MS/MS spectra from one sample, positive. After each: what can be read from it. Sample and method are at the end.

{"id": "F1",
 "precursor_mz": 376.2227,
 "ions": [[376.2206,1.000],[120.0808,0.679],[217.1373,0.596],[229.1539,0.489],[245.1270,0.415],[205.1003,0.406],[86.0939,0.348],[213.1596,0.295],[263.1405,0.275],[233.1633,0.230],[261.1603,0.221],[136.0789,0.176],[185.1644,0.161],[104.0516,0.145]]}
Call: The ion is C20H30N3O4+. A better scan would help confirm this. RT 180 s.

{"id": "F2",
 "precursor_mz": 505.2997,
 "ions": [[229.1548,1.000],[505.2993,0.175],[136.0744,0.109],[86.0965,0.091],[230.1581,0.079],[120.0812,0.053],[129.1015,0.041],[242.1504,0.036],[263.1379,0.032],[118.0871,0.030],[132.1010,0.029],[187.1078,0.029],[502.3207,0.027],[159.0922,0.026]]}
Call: Tentatively CCC(C)C(NC(=O)C1CCCN1C(=O)C(NC(=O)C(N)Cc1ccc(O)cc1)C(C)CC)C(=O)O or a related isomer (C26H40N4O6, [M+H]+). RT 183 s.
Structure candidates for C26H40N4O6 [M+H]+, most likely first: CCC(C)C(NC(=O)C1CCCN1C(=O)C(NC(=O)C(N)Cc1ccc(O)cc1)C(C)CC)C(=O)O 0.38; CCC(C)C(NC(=O)C1CCCN1C(=O)C(CC(C)C)NC(=O)C(N)Cc1ccc(O)cc1)C(=O)O (in silico) 0.03; CCC(C)C(NC(=O)C(N)Cc1ccc(O)cc1)C(=O)N1CCCC1C(=O)NC(CC(C)C)C(=O)O (in silico) 0.03; not listed 0.56
Assigned peaks: 505.2993 = precursor; 229.1548 = C11H21N2O3+; 136.0744 = C6H8N4+•; 129.1015 = C6H13N2O+; 120.0812 = C8H10N+; 86.0965 = C5H12N+

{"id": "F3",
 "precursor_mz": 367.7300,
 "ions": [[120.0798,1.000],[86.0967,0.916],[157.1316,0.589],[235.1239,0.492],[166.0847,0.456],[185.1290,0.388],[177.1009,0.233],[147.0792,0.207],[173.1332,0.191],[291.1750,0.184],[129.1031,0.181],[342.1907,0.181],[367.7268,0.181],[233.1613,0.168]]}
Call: Small ions: 86.0967 C5H12N+. Possible markers: 86.0967 (leucine or isoleucine immonium). No formula scored well. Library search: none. RT 184 s.

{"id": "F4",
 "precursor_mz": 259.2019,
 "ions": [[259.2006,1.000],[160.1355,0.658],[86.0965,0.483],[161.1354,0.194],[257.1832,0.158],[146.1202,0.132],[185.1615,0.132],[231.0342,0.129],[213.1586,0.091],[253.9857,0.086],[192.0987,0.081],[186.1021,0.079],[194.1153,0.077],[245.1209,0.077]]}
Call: Ion formula probably C13H27N2O3+. RT 185 s.

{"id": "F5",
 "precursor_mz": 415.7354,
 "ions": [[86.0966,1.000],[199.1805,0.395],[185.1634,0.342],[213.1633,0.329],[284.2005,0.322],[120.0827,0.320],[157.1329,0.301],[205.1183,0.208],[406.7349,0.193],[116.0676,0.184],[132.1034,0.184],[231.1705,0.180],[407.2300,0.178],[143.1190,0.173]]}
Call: Small ions: 86.0966 C5H12N+. Possible markers: 86.0966 (leucine or isoleucine immonium). No formula scored well. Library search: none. RT 185 s.

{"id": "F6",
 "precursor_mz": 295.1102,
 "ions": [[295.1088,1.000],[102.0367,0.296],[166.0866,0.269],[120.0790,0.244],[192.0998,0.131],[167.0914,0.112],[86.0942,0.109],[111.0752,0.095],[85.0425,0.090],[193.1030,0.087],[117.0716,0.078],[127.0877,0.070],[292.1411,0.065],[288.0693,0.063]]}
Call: Small ions: 166.0866 C9H12NO2+. No formula scored well. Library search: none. RT 186 s.

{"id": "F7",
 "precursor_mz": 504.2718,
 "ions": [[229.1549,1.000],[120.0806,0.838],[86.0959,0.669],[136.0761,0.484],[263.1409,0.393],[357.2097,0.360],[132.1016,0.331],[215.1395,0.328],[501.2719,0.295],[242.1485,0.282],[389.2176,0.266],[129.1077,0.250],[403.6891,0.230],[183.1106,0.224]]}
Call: Small ions: 136.0761 C8H10NO+, 132.1016 C6H14NO2+, 120.0806 C8H10N+, 86.0959 C5H12N+. Possible markers: 136.0761 (tyrosine immonium), 120.0806 (phenylalanine immonium), 86.0959 (leucine or isoleucine immonium). No formula scored well. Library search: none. RT 188 s.

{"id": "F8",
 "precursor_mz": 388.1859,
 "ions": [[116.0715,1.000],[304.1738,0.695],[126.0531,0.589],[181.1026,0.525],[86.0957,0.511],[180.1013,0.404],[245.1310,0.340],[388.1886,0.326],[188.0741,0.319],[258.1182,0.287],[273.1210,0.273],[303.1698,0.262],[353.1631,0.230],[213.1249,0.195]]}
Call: Ion formula probably C20H26N3O5+. RT 189 s.

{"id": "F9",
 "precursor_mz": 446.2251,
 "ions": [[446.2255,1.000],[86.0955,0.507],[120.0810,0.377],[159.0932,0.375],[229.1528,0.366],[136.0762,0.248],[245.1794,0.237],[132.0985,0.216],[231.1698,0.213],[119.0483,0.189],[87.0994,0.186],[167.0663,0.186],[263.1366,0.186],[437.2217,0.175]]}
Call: Small ions: 136.0762 C8H10NO+, 120.0810 C8H10N+. Possible markers: 136.0762 (tyrosine immonium), 120.0810 (phenylalanine immonium). No formula scored well. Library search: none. RT 190 s.

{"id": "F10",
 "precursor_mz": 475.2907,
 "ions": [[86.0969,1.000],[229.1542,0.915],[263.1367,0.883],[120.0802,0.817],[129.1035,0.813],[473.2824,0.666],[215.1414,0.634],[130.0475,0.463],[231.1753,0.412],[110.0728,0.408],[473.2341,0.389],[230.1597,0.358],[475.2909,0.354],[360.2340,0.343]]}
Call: Ion formula probably C25H39N4O5+. RT 191 s.
Assigned peaks: 475.2909 = precursor; 229.1542 = C11H21N2O3+; 215.1414 = C13H17N3+•; 120.0802 = C8H10N+; 86.0969 = C5H12N+

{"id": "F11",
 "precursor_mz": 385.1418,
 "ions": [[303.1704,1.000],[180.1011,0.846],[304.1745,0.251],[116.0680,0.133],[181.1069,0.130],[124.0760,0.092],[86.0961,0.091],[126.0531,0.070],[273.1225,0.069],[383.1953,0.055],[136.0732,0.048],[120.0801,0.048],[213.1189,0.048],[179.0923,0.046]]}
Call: Small ions: 124.0760 C7H10NO+, 86.0961 C5H12N+. Ranked ion formulas (unconfirmed): C17H25N2O6S+ (score 0.08, explains 64%). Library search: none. RT 191 s.

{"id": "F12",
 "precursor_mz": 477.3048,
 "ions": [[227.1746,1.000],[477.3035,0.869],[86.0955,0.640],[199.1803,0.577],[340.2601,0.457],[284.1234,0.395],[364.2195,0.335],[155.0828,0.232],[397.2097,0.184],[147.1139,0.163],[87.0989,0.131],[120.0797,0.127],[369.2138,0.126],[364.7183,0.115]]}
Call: No formula scored well. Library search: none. RT 194 s.

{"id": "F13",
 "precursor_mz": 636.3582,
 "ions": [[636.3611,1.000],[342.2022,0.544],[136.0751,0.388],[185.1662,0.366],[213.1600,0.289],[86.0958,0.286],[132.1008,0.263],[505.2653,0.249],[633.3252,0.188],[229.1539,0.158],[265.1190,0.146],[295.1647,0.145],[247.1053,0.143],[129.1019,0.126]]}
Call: Ion formula probably C31H50N5O9+. RT 194 s.
Structure candidates for C31H49N5O9 [M+H]+, most likely first: CCC(C)C(NC(=O)C(Cc1ccc(O)cc1)NC(=O)C(N)CC(=O)O)C(=O)NC(C(=O)NC(CC(C)C)C(=O)O)C(C)CC 0.08; CC(C)CC(N)C(=O)NC(C(=O)NC(CCC(=O)O)C(=O)NC(Cc1ccc(O)cc1)C(=O)NC(CC(C)C)C(=O)O)C(C)C (in silico) 0.04; CCC(C)C(NC(=O)C(CCC(=O)O)NC(=O)C(N)C(C)C)C(=O)NC(CC(C)C)C(=O)NC(Cc1ccc(O)cc1)C(=O)O 0.04; not listed 0.84
Assigned peaks: 505.2653 = C25H37N4O7+; 342.2022 = C16H28N3O5+; 295.1647 = C15H23N2O4+; 265.1190 = C13H17N2O4+; 229.1539 = C11H21N2O3+; 213.1600 = C11H21N2O2+; 136.0751 = C8H10NO+; 129.1019 = C6H13N2O+; 86.0958 = C5H12N+

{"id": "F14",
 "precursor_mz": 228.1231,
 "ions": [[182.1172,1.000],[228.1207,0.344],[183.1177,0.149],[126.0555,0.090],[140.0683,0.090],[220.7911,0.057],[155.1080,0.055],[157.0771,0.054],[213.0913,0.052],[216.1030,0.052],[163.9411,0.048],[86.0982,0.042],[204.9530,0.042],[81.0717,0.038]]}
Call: The ion is C11H18NO4+. A better scan would help confirm this. RT 195 s.
Assigned peaks: 228.1207 = precursor; 182.1172 = C10H16NO2+ (CH2O2 lost); 126.0555 = C6H8NO2+

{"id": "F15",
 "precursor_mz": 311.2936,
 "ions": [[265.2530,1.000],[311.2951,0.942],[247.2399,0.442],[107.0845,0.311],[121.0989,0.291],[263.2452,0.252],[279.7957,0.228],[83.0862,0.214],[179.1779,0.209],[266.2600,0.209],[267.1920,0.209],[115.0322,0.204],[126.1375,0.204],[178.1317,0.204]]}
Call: Likely the lipid FA 18:1 ethyl ester (C20H38O2, [M+H]+). Much of the strong signal is not assigned to this ion. RT 195 s.

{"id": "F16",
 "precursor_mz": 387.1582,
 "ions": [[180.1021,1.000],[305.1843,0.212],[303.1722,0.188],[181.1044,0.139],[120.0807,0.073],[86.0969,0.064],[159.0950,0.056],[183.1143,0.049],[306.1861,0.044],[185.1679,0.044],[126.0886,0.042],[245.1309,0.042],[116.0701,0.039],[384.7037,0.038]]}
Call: Small ions: 120.0807 C8H10N+, 86.0969 C5H12N+. Ranked ion formulas (unconfirmed): C17H27N2O6S+ (score 0.15, explains 66%). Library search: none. RT 196 s.

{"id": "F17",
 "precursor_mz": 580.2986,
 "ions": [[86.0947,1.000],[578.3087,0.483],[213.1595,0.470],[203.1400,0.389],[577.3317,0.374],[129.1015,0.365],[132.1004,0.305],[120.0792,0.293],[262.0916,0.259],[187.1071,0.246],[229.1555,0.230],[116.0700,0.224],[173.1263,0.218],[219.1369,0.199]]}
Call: Small ions: 116.0700 C5H10NO2+. No formula scored well. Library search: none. RT 196 s.

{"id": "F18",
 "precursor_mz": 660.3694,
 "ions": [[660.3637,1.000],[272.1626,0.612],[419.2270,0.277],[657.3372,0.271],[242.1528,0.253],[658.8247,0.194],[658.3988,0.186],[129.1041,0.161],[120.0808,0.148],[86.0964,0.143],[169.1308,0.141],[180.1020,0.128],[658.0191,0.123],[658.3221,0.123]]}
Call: Small ions: 120.0808 C8H10N+, 86.0964 C5H12N+. Possible markers: 120.0808 (phenylalanine immonium), 86.0964 (leucine or isoleucine immonium). No formula scored well. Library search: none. RT 197 s.

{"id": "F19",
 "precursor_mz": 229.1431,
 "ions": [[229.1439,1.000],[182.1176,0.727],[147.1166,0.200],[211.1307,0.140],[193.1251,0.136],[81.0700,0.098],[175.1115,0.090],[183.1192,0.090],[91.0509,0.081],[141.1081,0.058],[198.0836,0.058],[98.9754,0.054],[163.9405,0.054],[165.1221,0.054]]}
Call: Ion C12H21O4+, likely [M+H]+ of C12H20O4; structure open. RT 198 s.

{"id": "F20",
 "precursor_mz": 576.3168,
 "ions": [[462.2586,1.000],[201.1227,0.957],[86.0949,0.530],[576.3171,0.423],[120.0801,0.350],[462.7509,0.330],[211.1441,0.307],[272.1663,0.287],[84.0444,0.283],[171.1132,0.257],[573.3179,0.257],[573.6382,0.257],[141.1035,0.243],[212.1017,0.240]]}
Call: Small ions: 171.1132 C8H15N2O2+, 120.0801 C8H10N+, 84.0444 C4H6NO+. Possible markers: 120.0801 (phenylalanine immonium), 84.0444 (glutamate or glutamine fragment). No formula scored well. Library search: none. RT 201 s.

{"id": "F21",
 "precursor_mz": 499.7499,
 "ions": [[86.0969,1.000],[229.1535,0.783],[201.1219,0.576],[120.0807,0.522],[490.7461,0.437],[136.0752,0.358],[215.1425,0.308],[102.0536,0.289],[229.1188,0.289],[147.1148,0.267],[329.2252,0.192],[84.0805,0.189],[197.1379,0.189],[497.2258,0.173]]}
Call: Small ions: 136.0752 C8H10NO+, 120.0807 C8H10N+, 86.0969 C5H12N+, 84.0805 C5H10N+. Possible markers: 136.0752 (tyrosine immonium), 120.0807 (phenylalanine immonium), 86.0969 (leucine or isoleucine immonium). No formula scored well. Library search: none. RT 201 s.

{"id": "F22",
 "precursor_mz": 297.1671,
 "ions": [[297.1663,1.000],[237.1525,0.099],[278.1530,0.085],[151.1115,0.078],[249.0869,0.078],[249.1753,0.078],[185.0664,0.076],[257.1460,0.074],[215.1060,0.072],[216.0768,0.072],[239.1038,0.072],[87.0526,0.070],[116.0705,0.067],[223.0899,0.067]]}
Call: Ion formula probably C14H26NaO5+. This ion alone may not settle the call. RT 204 s.

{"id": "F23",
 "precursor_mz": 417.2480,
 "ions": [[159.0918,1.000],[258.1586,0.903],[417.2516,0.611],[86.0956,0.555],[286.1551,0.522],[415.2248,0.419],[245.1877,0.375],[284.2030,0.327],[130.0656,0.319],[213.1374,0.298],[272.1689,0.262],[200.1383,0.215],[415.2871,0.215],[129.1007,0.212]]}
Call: The ion is C22H33N4O4+. A better scan would help confirm this. RT 204 s.

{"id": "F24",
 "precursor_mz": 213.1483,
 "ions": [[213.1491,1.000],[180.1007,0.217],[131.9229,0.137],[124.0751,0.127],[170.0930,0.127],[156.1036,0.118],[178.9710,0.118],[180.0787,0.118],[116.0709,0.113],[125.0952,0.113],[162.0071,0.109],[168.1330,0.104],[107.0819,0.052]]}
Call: Ion formula probably C12H21O3+. A better scan would help confirm this. RT 206 s.

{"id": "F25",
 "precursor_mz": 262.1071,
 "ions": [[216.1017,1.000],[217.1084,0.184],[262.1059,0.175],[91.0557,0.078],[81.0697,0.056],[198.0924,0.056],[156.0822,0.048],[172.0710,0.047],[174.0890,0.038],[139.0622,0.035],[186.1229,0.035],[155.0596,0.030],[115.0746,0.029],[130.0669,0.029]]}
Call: The ion is C14H16NO4+. A better scan would help confirm this. RT 208 s.
Assigned peaks: 262.1059 = precursor; 216.1017 = C13H14NO2+ (CH2O2 lost); 81.0697 = C6H9+

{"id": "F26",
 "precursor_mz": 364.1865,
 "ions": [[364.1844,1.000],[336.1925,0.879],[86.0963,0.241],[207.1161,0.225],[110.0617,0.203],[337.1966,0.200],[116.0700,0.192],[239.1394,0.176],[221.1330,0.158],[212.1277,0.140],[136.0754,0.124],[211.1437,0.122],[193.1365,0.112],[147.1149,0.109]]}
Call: Ion formula probably C18H26N3O5+. A better scan would help confirm this. RT 208 s.
Assigned peaks: 364.1844 = precursor; 336.1925 = C17H26N3O4+ (CO lost); 239.1394 = C12H19N2O3+; 221.1330 = C17H17+; 212.1277 = C11H18NO3+; 211.1437 = C11H19N2O2+; 207.1161 = C16H15+; 136.0754 = C8H10NO+; 116.0700 = C5H10NO2+; 86.0963 = C5H12N+

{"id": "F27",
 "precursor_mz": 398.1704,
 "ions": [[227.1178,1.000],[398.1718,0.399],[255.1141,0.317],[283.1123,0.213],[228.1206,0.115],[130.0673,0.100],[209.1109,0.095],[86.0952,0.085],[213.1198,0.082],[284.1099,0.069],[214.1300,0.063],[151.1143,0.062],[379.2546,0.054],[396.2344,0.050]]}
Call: Ion C21H24N3O5+, likely [M+H]+ of C21H23N3O5; structure open. Class: Carboxylic acids and derivatives. A better scan would help confirm this. RT 208 s.
Assigned peaks: 398.1718 = precursor; 227.1178 = C14H15N2O+

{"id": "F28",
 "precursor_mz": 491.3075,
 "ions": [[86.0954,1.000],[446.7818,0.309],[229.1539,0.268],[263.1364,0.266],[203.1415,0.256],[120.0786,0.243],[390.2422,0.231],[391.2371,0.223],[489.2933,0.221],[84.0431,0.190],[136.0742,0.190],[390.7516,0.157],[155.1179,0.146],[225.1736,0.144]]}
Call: Small ions: 155.1179 C8H15N2O+. No formula scored well. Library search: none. RT 209 s.

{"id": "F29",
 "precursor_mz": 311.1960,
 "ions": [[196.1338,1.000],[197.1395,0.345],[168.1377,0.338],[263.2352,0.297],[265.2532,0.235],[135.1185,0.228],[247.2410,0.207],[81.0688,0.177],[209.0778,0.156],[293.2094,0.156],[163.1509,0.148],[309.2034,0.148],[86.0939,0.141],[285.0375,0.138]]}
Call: Ion formula probably C16H27N2O4+. RT 210 s.

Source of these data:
Species: Mus musculus
Mass spectrometer: maXis
Run details: material: feces; treatment: high-fat diet; extract: ethanol-water (9:1); method: reverse phase C18, ESI positive, maXis Impact HD; health: HCC; strain: C57Bl/6; time: 11 months; antibiotics: none
Data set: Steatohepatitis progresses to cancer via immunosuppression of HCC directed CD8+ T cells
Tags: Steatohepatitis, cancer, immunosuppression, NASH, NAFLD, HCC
